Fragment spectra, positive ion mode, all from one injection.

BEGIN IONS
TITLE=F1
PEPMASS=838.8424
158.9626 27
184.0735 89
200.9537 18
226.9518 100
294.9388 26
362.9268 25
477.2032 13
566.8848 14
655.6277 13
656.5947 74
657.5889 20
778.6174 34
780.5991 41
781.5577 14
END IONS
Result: Likely salt cluster ion: C12H8O20F6Na11+. A better scan would help confirm this. RT = 407 s

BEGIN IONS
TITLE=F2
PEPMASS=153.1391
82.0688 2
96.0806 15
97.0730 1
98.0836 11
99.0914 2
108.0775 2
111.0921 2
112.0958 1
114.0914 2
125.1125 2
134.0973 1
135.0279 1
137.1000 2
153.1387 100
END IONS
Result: Ion formula C9H17N2+; adduct and structure open. Likely class: Azepanes. A better scan would help confirm this. RT = 408 s.
Peak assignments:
  96.0806 C6H10N+ loss of C3H7N
  99.0914 C5H11N2+ loss of C4H6
  111.0921 C6H11N2+ loss of C3H6
  153.1387 precursor

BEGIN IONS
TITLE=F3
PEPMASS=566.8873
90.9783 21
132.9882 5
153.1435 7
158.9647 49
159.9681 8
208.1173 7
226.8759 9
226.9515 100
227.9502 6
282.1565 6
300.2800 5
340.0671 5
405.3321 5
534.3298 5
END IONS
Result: Likely inorganic or metal-containing ion. RT = 408 s

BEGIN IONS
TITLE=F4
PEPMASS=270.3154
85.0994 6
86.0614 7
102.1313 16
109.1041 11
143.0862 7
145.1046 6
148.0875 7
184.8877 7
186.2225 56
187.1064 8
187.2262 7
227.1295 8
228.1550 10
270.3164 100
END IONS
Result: Ion formula C18H40N+; adduct and structure open. RT = 409 s

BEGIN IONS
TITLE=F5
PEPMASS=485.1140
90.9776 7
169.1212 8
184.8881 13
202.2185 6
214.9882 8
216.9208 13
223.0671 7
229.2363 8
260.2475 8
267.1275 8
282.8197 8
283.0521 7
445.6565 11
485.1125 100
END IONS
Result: Ion formula probably C23H21F3N2NaO3S+. This ion alone may not settle the call. RT = 409 s

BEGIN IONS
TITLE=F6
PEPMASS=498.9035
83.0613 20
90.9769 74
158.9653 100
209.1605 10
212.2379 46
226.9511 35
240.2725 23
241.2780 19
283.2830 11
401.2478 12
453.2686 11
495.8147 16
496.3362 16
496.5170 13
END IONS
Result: Likely inorganic or metal-containing ion. A better scan would help confirm this. RT = 410 s

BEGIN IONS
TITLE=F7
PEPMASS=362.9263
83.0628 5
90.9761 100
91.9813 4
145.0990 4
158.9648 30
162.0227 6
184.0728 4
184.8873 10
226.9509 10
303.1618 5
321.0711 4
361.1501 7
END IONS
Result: Likely inorganic or metal-containing ion. RT = 410 s

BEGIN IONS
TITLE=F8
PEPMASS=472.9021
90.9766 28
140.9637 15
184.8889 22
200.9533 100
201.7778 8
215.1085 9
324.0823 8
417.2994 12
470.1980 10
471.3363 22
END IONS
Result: Likely inorganic or metal-containing ion. RT = 411 s

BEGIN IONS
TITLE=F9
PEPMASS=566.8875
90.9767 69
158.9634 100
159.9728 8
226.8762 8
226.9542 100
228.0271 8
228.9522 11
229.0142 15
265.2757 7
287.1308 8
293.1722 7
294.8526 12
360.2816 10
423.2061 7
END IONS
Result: Likely inorganic or metal-containing ion. RT = 411 s

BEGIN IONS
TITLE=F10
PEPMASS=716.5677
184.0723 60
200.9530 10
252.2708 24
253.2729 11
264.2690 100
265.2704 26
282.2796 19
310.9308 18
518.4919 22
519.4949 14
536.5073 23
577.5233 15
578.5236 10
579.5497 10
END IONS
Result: Losses from the precursor: C6H12O6 to 536.5073. RT = 418 s

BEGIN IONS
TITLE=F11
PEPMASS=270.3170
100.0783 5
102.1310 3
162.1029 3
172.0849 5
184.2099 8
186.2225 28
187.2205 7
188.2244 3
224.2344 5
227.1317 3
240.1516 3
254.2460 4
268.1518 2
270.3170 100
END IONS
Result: Ion formula C18H40N+; adduct and structure open. A better scan would help confirm this. RT = 419 s

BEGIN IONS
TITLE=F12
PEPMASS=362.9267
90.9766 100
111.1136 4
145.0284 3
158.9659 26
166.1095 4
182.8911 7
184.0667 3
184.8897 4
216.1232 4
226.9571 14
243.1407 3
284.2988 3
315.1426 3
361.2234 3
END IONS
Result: Likely inorganic or metal-containing ion. RT = 420 s

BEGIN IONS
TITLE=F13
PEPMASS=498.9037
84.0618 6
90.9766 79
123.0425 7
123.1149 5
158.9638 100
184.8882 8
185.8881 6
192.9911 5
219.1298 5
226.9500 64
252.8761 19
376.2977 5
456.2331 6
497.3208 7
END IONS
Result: Likely inorganic or metal-containing ion. RT = 420 s

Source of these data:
Organism or sample type: Prevotella buccae
MS platform: maXis
Preparation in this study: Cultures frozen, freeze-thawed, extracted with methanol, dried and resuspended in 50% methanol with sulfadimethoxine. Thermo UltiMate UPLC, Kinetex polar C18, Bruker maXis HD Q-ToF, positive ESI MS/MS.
Strain: Prevotella buccae D17
Material: bacterial culture
Medium: fecal culture medium with bile salts
Method: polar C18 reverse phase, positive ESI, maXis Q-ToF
Extract: methanol
Time: 72 h anaerobic incubation
Project: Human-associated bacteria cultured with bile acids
